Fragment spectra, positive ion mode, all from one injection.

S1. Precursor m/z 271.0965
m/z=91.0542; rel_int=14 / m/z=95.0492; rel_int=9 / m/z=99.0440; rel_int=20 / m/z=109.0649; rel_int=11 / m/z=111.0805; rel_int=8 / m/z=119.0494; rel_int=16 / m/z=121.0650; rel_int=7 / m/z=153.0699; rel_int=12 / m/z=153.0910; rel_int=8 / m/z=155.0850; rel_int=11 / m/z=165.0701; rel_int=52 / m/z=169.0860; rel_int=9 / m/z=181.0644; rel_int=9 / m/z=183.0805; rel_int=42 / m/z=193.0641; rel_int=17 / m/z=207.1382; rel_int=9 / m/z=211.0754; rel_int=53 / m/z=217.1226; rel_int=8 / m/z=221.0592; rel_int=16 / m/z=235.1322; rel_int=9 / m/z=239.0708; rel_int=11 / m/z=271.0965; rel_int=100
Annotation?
[M+H]+ of C16H14O4; a weak lead is COc1cc(C=Cc2ccc(O)c(C=O)c2)ccc1O or something close to it. Class: Stilbenes. Estimated probability 0.50. RT 2.7 min.
Peaks: m/z 271.0965 C16H15O4+ (precursor); m/z 239.0708 C15H11O3+; m/z 221.0592 C15H9O2+; m/z 211.0754 C14H11O2+; m/z 193.0641 C14H9O+; m/z 183.0805 C13H11O+; m/z 181.0644 C13H9O+; m/z 165.0701 C13H9+; m/z 155.0850 C12H11+; m/z 153.0699 C12H9+; m/z 121.0650 C8H9O+; m/z 119.0494 C8H7O+; m/z 109.0649 C7H9O+; m/z 99.0440 C5H7O2+; m/z 95.0492 C6H7O+; m/z 91.0542 C7H7+
Ranked candidates for C16H14O4 [M+H]+: COc1cc(C=Cc2ccc(O)c(C=O)c2)ccc1O 12%; COc1cc(C=Cc2ccc(O)cc2)cc(C=O)c1O (in silico) 5%; not listed 83%

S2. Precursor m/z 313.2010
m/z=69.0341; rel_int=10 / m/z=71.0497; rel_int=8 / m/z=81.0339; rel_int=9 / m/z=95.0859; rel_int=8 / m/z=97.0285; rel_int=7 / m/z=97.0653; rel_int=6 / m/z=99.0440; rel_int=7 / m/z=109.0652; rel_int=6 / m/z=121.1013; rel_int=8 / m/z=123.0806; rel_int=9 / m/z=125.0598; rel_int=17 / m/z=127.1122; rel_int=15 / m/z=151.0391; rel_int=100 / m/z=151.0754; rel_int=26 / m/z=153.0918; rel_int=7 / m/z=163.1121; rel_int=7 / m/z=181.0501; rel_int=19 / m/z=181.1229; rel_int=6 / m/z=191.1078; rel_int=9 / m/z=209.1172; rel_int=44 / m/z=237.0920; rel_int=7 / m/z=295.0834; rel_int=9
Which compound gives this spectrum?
C17H29O5+; most likely C17H28O5 as [M+H]+. No structure assigned. Estimated probability 0.79. RT 2.7 min.
Peaks: m/z 209.1172 C12H17O3+; m/z 181.1229 C11H17O2+; m/z 163.1121 C11H15O+; m/z 153.0918 C9H13O2+; m/z 151.0754 C9H11O2+; m/z 151.0391 C8H7O3+; m/z 127.1122 C8H15O+; m/z 125.0598 C7H9O2+; m/z 123.0806 C8H11O+; m/z 121.1013 C9H13+; m/z 109.0652 C7H9O+; m/z 99.0440 C5H7O2+; m/z 97.0653 C6H9O+; m/z 97.0285 C5H5O2+; m/z 95.0859 C7H11+; m/z 81.0339 C5H5O+; m/z 71.0497 C4H7O+; m/z 69.0341 C4H5O+
Ranked candidates for C17H28O5 [M+H]+: Arteether, CCOC1OC2OC3(C)CCC4C(C)CCC(C1C)C24OO3 8%; CCC1OC(=O)C(C)C(O)C(C)CC(C)(O)C(=O)C=CC1C 3%; not listed 89%

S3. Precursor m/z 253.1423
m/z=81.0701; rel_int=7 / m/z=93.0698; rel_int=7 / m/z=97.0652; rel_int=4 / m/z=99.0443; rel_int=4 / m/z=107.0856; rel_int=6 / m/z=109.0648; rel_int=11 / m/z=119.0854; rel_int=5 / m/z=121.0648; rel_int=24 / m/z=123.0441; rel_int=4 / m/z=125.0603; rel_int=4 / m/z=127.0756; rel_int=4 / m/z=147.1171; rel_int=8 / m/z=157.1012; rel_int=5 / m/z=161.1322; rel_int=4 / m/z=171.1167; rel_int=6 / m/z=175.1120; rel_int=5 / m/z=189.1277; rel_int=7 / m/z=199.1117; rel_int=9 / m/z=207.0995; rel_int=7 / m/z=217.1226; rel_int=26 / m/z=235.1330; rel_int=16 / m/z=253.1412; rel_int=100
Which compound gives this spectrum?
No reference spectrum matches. Formula: undetermined. Losses from the precursor: H2O to 235.1330, C2H6O to 207.0995, 3 H2O to 199.1117. Fragments with one fitting formula: 161.1322 C12H17+, 147.1171 C11H15+, 127.0756 C7H11O2+, 125.0603 C7H9O2+, 123.0441 C7H7O2+, 121.0648 C8H9O+, 119.0854 C9H11+, 109.0648 C7H9O+, 107.0856 C8H11+, 99.0443 C5H7O2+, 97.0652 C6H9O+, 93.0698 C7H9+, 81.0701 C6H9+. RT 2.8 min.

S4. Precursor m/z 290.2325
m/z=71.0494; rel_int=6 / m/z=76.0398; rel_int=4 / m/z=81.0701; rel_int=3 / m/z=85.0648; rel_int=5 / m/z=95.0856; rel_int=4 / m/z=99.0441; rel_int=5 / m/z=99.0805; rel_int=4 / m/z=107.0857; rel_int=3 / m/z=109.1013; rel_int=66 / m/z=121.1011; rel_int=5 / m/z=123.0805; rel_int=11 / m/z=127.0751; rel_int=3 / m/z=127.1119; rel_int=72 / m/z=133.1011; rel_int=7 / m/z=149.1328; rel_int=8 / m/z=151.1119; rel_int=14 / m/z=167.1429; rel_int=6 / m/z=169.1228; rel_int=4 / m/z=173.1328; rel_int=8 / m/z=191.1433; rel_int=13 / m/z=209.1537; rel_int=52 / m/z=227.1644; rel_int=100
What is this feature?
C15H32NO4+; most likely C15H28O4 as [M+NH4]+. No structure assigned. Estimated probability 0.84. RT 2.8 min.
Peaks: m/z 227.1644 C13H23O3+; m/z 209.1537 C13H21O2+; m/z 191.1433 C13H19O+; m/z 173.1328 C13H17+; m/z 151.1119 C10H15O+; m/z 149.1328 C11H17+; m/z 133.1011 C10H13+; m/z 127.1119 C8H15O+; m/z 123.0805 C8H11O+; m/z 121.1011 C9H13+; m/z 109.1013 C8H13+; m/z 99.0805 C6H11O+; m/z 99.0441 C5H7O2+; m/z 95.0856 C7H11+; m/z 85.0648 C5H9O+; m/z 71.0494 C4H7O+

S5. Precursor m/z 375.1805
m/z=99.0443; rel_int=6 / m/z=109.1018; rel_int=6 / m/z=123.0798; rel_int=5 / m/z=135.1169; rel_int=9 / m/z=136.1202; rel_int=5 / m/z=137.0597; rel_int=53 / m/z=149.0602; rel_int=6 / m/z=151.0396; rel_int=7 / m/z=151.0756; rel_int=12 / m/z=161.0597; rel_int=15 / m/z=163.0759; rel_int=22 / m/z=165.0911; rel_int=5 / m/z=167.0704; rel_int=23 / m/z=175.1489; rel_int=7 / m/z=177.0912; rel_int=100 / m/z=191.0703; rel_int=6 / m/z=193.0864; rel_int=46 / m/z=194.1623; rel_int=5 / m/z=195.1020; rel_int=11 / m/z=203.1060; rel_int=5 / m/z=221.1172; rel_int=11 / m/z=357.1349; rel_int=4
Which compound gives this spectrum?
C21H27O6+; most likely C21H26O6 as [M+H]+. No structure assigned. Estimated probability 0.77. RT 2.8 min.
Peaks: m/z 221.1172 C13H17O3+; m/z 203.1060 C13H15O2+; m/z 195.1020 C11H15O3+; m/z 193.0864 C11H13O3+; m/z 191.0703 C11H11O3+; m/z 177.0912 C11H13O2+; m/z 175.1489 C13H19+; m/z 167.0704 C9H11O3+; m/z 165.0911 C10H13O2+; m/z 163.0759 C10H11O2+; m/z 161.0597 C10H9O2+; m/z 151.0756 C9H11O2+; m/z 151.0396 C8H7O3+; m/z 149.0602 C9H9O2+; m/z 137.0597 C8H9O2+; m/z 135.1169 C10H15+; m/z 123.0798 C8H11O+; m/z 109.1018 C8H13+; m/z 99.0443 C5H7O2+
Ranked candidates for C21H26O6 [M+H]+: Hexahydrocurcumin, COc1cc(CCC(=O)CC(O)CCc2ccc(O)c(OC)c2)ccc1O 5%; CC=Cc1cc(OC)c(O)c(C(CO)Cc2cc(OC)c(O)c(OC)c2)c1 4%; COc1cc(C2Oc3c(OC)cc(CCCO)cc3C2C)cc(OC)c1O (in silico) 4%; not listed 87%

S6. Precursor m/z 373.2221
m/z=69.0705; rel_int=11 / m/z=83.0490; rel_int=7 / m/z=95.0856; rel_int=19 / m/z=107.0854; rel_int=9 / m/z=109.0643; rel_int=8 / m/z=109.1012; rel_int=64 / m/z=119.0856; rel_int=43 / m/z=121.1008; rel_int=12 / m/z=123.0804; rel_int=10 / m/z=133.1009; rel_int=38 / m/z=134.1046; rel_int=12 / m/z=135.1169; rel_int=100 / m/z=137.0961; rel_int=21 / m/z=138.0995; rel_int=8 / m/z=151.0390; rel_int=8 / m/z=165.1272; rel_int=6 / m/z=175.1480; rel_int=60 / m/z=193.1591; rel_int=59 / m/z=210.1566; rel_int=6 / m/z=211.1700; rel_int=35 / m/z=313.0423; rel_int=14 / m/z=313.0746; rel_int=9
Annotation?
C19H33O7+; most likely C19H32O7 as [M+H]+. No structure assigned. Estimated probability 0.95. RT 2.8 min.
Peaks: m/z 211.1700 C13H23O2+; m/z 193.1591 C13H21O+; m/z 175.1480 C13H19+; m/z 165.1272 C11H17O+; m/z 151.0390 C8H7O3+; m/z 137.0961 C9H13O+; m/z 135.1169 C10H15+; m/z 133.1009 C10H13+; m/z 123.0804 C8H11O+; m/z 121.1008 C9H13+; m/z 119.0856 C9H11+; m/z 109.1012 C8H13+; m/z 109.0643 C7H9O+; m/z 107.0854 C8H11+; m/z 95.0856 C7H11+; m/z 83.0490 C5H7O+; m/z 69.0705 C5H9+
Ranked candidates for C19H32O7 [M+H]+: CC1=CC(=O)CC(C)(C)C1CCC(C)OC1OC(CO)C(O)C(O)C1O 12%; not listed 88%

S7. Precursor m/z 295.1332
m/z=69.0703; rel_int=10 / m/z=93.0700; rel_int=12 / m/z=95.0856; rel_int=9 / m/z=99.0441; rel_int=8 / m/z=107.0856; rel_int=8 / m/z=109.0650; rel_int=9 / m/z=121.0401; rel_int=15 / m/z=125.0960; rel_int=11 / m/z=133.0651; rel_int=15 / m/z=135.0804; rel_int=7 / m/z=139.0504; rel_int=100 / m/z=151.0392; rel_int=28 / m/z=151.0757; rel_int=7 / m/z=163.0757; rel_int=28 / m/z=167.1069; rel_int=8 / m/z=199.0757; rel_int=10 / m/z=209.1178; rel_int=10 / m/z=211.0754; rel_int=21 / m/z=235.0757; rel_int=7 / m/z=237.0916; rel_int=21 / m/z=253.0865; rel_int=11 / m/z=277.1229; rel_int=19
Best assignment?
Best ion formula, uncertain: C19H19O3+. Estimated probability 0.63. RT 2.9 min.
Peaks: m/z 277.1229 C19H17O2+; m/z 253.0865 C16H13O3+; m/z 237.0916 C16H13O2+; m/z 235.0757 C16H11O2+; m/z 211.0754 C14H11O2+; m/z 199.0757 C13H11O2+; m/z 163.0757 C10H11O2+; m/z 151.0757 C9H11O2+; m/z 151.0392 C8H7O3+; m/z 135.0804 C9H11O+; m/z 133.0651 C9H9O+; m/z 125.0960 C8H13O+; m/z 109.0650 C7H9O+; m/z 107.0856 C8H11+; m/z 99.0441 C5H7O2+; m/z 95.0856 C7H11+; m/z 93.0700 C7H9+; m/z 69.0703 C5H9+

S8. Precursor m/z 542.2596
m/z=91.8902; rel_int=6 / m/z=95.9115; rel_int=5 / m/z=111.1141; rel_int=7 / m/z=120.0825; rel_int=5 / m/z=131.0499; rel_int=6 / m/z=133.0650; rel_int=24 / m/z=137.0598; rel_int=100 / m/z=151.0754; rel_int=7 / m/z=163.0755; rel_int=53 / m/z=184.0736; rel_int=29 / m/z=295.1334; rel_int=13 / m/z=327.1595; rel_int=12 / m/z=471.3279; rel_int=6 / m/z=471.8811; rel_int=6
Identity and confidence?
[M+NH4]+ of C26H36O11; a weak lead is Secoisolariciresinol monoglucoside, COc1cc(CC(CO)C(COC2OC(CO)C(O)C(O)C2O)Cc2ccc(O)c(OC)c2)ccc1O or something close to it. Class: Lignan glycosides. Estimated probability 0.52. RT 2.9 min.
Peaks: m/z 295.1334 C19H19O3+; m/z 184.0736 C9H12O4+•; m/z 163.0755 C10H11O2+; m/z 151.0754 C9H11O2+; m/z 137.0598 C8H9O2+; m/z 133.0650 C9H9O+; m/z 131.0499 C9H7O+
Ranked candidates for C26H36O11 [M+NH4]+: Secoisolariciresinol monoglucoside, COc1cc(CC(CO)C(COC2OC(CO)C(O)C(O)C2O)Cc2ccc(O)c(OC)c2)ccc1O 52%; COc1cc(CC(CO)C(CO)Cc2ccc(OC3OC(CO)C(O)C(O)C3O)c(OC)c2)ccc1O 10%; not listed 38%

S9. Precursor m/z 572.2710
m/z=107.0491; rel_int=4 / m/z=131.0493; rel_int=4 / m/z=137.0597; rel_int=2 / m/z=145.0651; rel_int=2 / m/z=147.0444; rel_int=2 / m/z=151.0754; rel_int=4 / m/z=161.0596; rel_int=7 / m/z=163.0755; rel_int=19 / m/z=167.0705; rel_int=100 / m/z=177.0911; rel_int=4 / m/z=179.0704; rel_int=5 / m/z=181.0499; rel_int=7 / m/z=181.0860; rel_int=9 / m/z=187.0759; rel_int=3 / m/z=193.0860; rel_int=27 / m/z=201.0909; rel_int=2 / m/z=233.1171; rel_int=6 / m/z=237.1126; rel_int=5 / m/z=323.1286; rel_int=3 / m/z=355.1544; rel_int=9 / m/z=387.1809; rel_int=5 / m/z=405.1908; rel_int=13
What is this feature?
[M+NH4]+ of C27H38O12; a weak lead is Ssioriside, COc1cc(CC(CO)C(COC2OCC(O)C(O)C2O)Cc2cc(OC)c(O)c(OC)c2)cc(OC)c1O or something close to it. Estimated probability 0.69. RT 2.9 min.
Peaks: m/z 405.1908 C22H29O7+; m/z 237.1126 C13H17O4+; m/z 233.1171 C14H17O3+; m/z 193.0860 C11H13O3+; m/z 181.0860 C10H13O3+; m/z 181.0499 C9H9O4+; m/z 179.0704 C10H11O3+; m/z 167.0705 C9H11O3+; m/z 163.0755 C10H11O2+; m/z 161.0596 C10H9O2+; m/z 151.0754 C9H11O2+; m/z 131.0493 C9H7O+
Ranked candidates for C27H38O12 [M+NH4]+: Ssioriside, COc1cc(CC(CO)C(COC2OCC(O)C(O)C2O)Cc2cc(OC)c(O)c(OC)c2)cc(OC)c1O 69%; not listed 31%

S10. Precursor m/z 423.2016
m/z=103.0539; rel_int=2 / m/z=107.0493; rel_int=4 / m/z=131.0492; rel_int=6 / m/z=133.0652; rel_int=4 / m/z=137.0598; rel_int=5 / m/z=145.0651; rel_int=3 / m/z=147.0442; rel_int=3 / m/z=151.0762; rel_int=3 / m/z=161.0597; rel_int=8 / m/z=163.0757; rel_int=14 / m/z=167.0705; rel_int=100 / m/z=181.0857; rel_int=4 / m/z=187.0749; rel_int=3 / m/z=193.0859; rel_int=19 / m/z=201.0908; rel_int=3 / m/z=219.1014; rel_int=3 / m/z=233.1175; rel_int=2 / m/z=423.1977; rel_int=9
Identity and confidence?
Tentatively 5,5'-Dimethoxysecoisolariciresinol, COc1cc(CC(CO)C(CO)Cc2cc(OC)c(O)c(OC)c2)cc(OC)c1O (C22H30O8, [M+H]+). Class: Dibenzylbutane lignans. Estimated probability 0.56. RT 2.9 min.
Peaks: m/z 423.1977 C22H31O8+ (precursor); m/z 193.0859 C11H13O3+; m/z 167.0705 C9H11O3+; m/z 163.0757 C10H11O2+; m/z 161.0597 C10H9O2+; m/z 137.0598 C8H9O2+; m/z 131.0492 C9H7O+; m/z 107.0493 C7H7O+
Ranked candidates for C22H30O8 [M+H]+: 5,5'-Dimethoxysecoisolariciresinol, COc1cc(CC(CO)C(CO)Cc2cc(OC)c(O)c(OC)c2)cc(OC)c1O 56%; COc1cc(CC(O)C(O)CC(O)CCc2cc(OC)c(O)c(OC)c2)ccc1O 4%; not listed 40%

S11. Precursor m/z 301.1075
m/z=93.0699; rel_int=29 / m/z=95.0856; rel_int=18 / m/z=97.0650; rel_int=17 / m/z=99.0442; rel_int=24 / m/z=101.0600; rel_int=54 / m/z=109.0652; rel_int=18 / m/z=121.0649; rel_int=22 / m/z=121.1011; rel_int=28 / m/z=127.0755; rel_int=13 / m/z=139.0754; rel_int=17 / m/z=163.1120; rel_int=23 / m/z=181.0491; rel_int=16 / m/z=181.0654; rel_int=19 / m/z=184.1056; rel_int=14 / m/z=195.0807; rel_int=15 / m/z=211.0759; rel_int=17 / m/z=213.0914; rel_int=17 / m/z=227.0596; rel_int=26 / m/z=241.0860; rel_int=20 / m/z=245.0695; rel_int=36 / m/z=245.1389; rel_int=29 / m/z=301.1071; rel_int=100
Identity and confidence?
The ion is C17H17O5+. This scan alone may not settle the call. Estimated probability 0.94. RT 2.9 min.
Peaks: m/z 301.1071 C17H17O5+ (precursor); m/z 241.0860 C15H13O3+; m/z 213.0914 C14H13O2+; m/z 211.0759 C14H11O2+; m/z 195.0807 C14H11O+; m/z 181.0654 C13H9O+; m/z 181.0491 C9H9O4+; m/z 139.0754 C8H11O2+; m/z 127.0755 C7H11O2+; m/z 121.1011 C9H13+; m/z 121.0649 C8H9O+; m/z 109.0652 C7H9O+; m/z 101.0600 C5H9O2+; m/z 99.0442 C5H7O2+; m/z 97.0650 C6H9O+; m/z 95.0856 C7H11+; m/z 93.0699 C7H9+

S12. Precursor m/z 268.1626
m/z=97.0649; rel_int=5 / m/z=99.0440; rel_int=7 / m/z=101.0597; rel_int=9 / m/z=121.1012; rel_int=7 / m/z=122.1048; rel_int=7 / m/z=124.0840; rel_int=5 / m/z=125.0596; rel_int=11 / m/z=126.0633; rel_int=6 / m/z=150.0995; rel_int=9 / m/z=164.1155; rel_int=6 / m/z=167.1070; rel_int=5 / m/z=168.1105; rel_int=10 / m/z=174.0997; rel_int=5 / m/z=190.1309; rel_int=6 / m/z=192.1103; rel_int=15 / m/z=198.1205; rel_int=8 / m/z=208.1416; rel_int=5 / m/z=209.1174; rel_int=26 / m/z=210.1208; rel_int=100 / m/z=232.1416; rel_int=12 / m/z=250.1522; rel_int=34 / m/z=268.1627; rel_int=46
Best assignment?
The ion is C15H23O4+. What was isolated is the M+1 isotope of that ion. RT 2.9 min.

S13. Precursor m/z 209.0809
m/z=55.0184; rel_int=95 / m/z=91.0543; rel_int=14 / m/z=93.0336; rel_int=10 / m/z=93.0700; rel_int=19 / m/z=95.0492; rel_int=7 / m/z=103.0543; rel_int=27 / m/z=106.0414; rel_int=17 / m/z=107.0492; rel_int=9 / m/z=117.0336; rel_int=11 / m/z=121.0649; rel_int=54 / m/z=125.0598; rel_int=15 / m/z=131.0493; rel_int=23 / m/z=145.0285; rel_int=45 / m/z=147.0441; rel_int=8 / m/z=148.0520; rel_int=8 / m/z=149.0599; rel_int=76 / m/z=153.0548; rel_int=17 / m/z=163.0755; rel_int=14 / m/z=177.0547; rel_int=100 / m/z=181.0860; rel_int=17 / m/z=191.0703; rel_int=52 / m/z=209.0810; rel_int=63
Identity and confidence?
Likely Sinapaldehyde, COc1cc(C=CC=O)cc(OC)c1O (C11H12O4, [M+H]+). Estimated probability 0.84. RT 3.0 min.
Peaks: m/z 209.0810 C11H13O4+ (precursor); m/z 191.0703 C11H11O3+; m/z 181.0860 C10H13O3+; m/z 177.0547 C10H9O3+ feruloyl acylium; m/z 163.0755 C10H11O2+; m/z 153.0548 C8H9O3+; m/z 149.0599 C9H9O2+; m/z 147.0441 C9H7O2+ coumaroyl acylium; m/z 145.0285 C9H5O2+; m/z 131.0493 C9H7O+; m/z 125.0598 C7H9O2+; m/z 121.0649 C8H9O+; m/z 117.0336 C8H5O+; m/z 107.0492 C7H7O+; m/z 106.0414 C7H6O+•; m/z 103.0543 C8H7+; m/z 95.0492 C6H7O+; m/z 93.0700 C7H9+; m/z 93.0336 C6H5O+; m/z 91.0543 C7H7+ benzyl/tropylium; m/z 55.0184 C3H3O+
Ranked candidates for C11H12O4 [M+H]+: Sinapaldehyde, COc1cc(C=CC=O)cc(OC)c1O 84%; not listed 16%

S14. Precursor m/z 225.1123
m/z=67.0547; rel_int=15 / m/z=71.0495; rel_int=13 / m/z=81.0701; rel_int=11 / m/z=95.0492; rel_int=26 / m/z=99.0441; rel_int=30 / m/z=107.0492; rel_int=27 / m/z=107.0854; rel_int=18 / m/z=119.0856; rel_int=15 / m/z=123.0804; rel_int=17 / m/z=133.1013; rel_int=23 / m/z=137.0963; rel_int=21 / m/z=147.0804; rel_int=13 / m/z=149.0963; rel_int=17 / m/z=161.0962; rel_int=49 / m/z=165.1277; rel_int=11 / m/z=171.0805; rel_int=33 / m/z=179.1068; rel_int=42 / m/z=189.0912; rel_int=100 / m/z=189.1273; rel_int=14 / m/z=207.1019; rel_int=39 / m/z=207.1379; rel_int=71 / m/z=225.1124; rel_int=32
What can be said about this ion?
C12H17O4+; most likely C12H16O4 as [M+H]+. No structure assigned. Estimated probability 0.82. RT 3.0 min.
Peaks: m/z 225.1124 C12H17O4+ (precursor); m/z 207.1019 C12H15O3+; m/z 189.0912 C12H13O2+; m/z 179.1068 C11H15O2+; m/z 171.0805 C12H11O+; m/z 161.0962 C11H13O+; m/z 149.0963 C10H13O+; m/z 147.0804 C10H11O+; m/z 137.0963 C9H13O+; m/z 133.1013 C10H13+; m/z 123.0804 C8H11O+; m/z 119.0856 C9H11+; m/z 107.0854 C8H11+; m/z 107.0492 C7H7O+; m/z 99.0441 C5H7O2+; m/z 95.0492 C6H7O+; m/z 81.0701 C6H9+; m/z 71.0495 C4H7O+; m/z 67.0547 C5H7+

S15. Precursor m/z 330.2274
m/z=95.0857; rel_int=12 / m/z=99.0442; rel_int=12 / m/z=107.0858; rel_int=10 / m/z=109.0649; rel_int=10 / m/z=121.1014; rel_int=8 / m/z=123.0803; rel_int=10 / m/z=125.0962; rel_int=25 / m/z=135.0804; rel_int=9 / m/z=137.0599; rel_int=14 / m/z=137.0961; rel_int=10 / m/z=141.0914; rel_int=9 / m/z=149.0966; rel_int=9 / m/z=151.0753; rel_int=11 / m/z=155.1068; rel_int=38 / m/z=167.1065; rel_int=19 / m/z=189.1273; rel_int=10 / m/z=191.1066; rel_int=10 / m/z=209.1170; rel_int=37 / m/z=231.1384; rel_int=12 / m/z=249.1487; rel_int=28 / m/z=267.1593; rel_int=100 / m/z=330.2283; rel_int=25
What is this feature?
C17H32NO5+; most likely C17H28O5 as [M+NH4]+. No structure assigned. Estimated probability 0.84. RT 3.0 min.
Peaks: m/z 330.2283 C17H32NO5+ (precursor); m/z 267.1593 C15H23O4+; m/z 249.1487 C15H21O3+; m/z 231.1384 C15H19O2+; m/z 167.1065 C10H15O2+; m/z 155.1068 C9H15O2+; m/z 151.0753 C9H11O2+; m/z 149.0966 C10H13O+; m/z 141.0914 C8H13O2+; m/z 137.0961 C9H13O+; m/z 137.0599 C8H9O2+; m/z 135.0804 C9H11O+; m/z 125.0962 C8H13O+; m/z 123.0803 C8H11O+; m/z 121.1014 C9H13+; m/z 109.0649 C7H9O+; m/z 107.0858 C8H11+; m/z 99.0442 C5H7O2+; m/z 95.0857 C7H11+
Ranked candidates for C17H28O5 [M+NH4]+: Arteether, CCOC1OC2OC3(C)CCC4C(C)CCC(C1C)C24OO3 15%; not listed 85%

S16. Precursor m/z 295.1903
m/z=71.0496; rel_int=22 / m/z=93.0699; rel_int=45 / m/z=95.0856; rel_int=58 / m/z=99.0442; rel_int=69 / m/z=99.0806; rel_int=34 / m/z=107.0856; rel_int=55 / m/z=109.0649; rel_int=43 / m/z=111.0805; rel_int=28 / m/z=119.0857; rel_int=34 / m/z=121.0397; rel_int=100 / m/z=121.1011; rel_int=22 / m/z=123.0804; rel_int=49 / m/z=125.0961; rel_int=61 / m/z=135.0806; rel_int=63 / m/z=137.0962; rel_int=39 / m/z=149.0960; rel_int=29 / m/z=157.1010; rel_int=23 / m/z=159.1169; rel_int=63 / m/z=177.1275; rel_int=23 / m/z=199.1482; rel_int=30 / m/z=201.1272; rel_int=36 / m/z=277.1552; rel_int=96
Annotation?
C17H27O4+; most likely C17H26O4 as [M+H]+. No structure assigned. Estimated probability 0.75. RT 3.0 min.
Peaks: m/z 201.1272 C14H17O+; m/z 199.1482 C15H19+; m/z 177.1275 C12H17O+; m/z 159.1169 C12H15+; m/z 157.1010 C12H13+; m/z 149.0960 C10H13O+; m/z 137.0962 C9H13O+; m/z 135.0806 C9H11O+; m/z 125.0961 C8H13O+; m/z 123.0804 C8H11O+; m/z 121.1011 C9H13+; m/z 119.0857 C9H11+; m/z 111.0805 C7H11O+; m/z 109.0649 C7H9O+; m/z 107.0856 C8H11+; m/z 99.0806 C6H11O+; m/z 99.0442 C5H7O2+; m/z 95.0856 C7H11+; m/z 93.0699 C7H9+; m/z 71.0496 C4H7O+

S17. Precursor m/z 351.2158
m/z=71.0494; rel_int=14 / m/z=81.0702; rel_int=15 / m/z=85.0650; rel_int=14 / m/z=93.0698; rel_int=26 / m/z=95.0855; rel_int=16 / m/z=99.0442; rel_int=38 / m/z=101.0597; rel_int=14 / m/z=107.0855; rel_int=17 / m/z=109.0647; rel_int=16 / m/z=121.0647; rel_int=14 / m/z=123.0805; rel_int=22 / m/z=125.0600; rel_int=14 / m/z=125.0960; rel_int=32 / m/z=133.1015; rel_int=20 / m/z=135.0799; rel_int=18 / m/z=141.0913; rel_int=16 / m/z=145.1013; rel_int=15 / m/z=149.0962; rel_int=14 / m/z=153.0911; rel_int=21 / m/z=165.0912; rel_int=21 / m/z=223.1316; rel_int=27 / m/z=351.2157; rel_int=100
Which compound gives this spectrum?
Best ion formula, uncertain: C20H31O5+. This scan alone may not settle the call. Estimated probability 0.90. RT 3.0 min.
Peaks: m/z 351.2157 C20H31O5+ (precursor); m/z 165.0912 C10H13O2+; m/z 153.0911 C9H13O2+; m/z 149.0962 C10H13O+; m/z 145.1013 C11H13+; m/z 141.0913 C8H13O2+; m/z 135.0799 C9H11O+; m/z 133.1015 C10H13+; m/z 125.0960 C8H13O+; m/z 125.0600 C7H9O2+; m/z 123.0805 C8H11O+; m/z 121.0647 C8H9O+; m/z 109.0647 C7H9O+; m/z 107.0855 C8H11+; m/z 101.0597 C5H9O2+; m/z 99.0442 C5H7O2+; m/z 95.0855 C7H11+; m/z 93.0698 C7H9+; m/z 85.0650 C5H9O+; m/z 81.0702 C6H9+; m/z 71.0494 C4H7O+

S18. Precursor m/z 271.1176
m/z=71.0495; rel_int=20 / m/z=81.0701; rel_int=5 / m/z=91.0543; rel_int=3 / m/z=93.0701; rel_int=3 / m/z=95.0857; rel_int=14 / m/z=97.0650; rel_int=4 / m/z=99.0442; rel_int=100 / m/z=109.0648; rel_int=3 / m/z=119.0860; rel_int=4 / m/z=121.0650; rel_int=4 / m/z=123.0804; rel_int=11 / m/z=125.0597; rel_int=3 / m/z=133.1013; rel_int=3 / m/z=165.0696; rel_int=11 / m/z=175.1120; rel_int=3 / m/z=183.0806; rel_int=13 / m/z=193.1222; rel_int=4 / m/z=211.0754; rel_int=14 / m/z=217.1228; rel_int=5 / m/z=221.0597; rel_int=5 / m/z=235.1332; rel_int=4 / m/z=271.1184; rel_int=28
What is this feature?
Best ion formula, uncertain: C13H19O6+. Another ion of the same compound would help confirm this. Estimated probability 0.80. RT 3.1 min.
Peaks: m/z 271.1184 C13H19O6+ (precursor); m/z 193.1222 C12H17O2+; m/z 123.0804 C8H11O+; m/z 99.0442 C5H7O2+; m/z 95.0857 C7H11+; m/z 81.0701 C6H9+; m/z 71.0495 C4H7O+

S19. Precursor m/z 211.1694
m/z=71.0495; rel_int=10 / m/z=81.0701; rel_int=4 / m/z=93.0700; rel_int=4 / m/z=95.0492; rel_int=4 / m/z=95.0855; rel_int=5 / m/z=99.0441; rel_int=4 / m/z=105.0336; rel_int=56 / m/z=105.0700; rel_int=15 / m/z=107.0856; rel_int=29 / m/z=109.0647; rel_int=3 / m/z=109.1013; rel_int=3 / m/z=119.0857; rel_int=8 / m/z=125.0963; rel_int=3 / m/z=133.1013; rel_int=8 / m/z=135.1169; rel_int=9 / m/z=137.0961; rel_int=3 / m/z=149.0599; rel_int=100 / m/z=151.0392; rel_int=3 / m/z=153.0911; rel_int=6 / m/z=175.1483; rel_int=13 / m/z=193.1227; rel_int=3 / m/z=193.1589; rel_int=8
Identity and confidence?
C13H23O2+; most likely C13H22O2 as [M+H]+. No structure assigned. RT 3.1 min.

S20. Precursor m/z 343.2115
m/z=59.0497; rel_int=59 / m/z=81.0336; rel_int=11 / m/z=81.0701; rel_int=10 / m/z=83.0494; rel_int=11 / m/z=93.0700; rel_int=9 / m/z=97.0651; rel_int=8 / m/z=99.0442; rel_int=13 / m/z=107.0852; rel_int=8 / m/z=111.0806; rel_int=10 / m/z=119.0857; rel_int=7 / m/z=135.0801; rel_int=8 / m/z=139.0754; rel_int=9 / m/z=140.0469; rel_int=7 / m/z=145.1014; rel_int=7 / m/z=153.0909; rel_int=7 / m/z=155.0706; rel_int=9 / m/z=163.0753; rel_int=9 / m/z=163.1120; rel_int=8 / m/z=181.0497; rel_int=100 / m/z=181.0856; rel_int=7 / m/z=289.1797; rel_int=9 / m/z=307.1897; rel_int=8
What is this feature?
C18H31O6+; most likely C18H30O6 as [M+H]+. No structure assigned. Estimated probability 0.79. RT 3.2 min.
Peaks: m/z 307.1897 C18H27O4+; m/z 289.1797 C18H25O3+; m/z 181.0856 C10H13O3+; m/z 181.0497 C9H9O4+; m/z 163.1120 C11H15O+; m/z 163.0753 C10H11O2+; m/z 155.0706 C8H11O3+; m/z 153.0909 C9H13O2+; m/z 145.1014 C11H13+; m/z 139.0754 C8H11O2+; m/z 135.0801 C9H11O+; m/z 119.0857 C9H11+; m/z 111.0806 C7H11O+; m/z 107.0852 C8H11+; m/z 99.0442 C5H7O2+; m/z 97.0651 C6H9O+; m/z 93.0700 C7H9+; m/z 83.0494 C5H7O+; m/z 81.0701 C6H9+; m/z 81.0336 C5H5O+; m/z 59.0497 C3H7O+

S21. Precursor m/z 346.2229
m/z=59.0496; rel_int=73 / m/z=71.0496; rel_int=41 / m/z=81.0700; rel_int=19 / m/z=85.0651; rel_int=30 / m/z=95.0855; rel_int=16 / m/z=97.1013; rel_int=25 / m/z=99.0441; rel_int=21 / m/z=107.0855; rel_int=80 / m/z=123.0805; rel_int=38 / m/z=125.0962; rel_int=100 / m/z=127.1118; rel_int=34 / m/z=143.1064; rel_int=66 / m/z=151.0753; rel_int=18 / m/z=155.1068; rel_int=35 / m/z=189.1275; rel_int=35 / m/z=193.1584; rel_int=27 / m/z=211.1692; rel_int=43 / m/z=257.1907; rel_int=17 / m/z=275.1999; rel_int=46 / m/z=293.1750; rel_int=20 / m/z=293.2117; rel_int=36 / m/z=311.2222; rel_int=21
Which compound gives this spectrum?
C17H32NO6+; most likely C17H28O6 as [M+NH4]+. No structure assigned. Estimated probability 0.84. RT 3.2 min.
Peaks: m/z 293.1750 C17H25O4+; m/z 211.1692 C13H23O2+; m/z 193.1584 C13H21O+; m/z 189.1275 C13H17O+; m/z 155.1068 C9H15O2+; m/z 151.0753 C9H11O2+; m/z 143.1064 C8H15O2+; m/z 127.1118 C8H15O+; m/z 125.0962 C8H13O+; m/z 123.0805 C8H11O+; m/z 107.0855 C8H11+; m/z 99.0441 C5H7O2+; m/z 97.1013 C7H13+; m/z 95.0855 C7H11+; m/z 85.0651 C5H9O+; m/z 81.0700 C6H9+; m/z 71.0496 C4H7O+; m/z 59.0496 C3H7O+

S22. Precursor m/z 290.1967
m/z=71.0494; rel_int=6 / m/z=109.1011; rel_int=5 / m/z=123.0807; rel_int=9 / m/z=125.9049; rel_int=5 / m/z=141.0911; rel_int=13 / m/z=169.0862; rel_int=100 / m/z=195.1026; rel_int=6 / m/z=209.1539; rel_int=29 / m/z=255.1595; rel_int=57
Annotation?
C14H28NO5+; most likely C14H24O5 as [M+NH4]+. No structure assigned. Some main peaks are unassigned, so the spectrum may be mixed. RT 3.2 min.

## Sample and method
Organism or sample type: Homo sapiens
Instrument: Q Exactive
Study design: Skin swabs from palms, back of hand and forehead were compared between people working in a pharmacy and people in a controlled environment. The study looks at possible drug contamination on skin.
Material: skin swab
Title: Pharm vs Control Skin study
Repository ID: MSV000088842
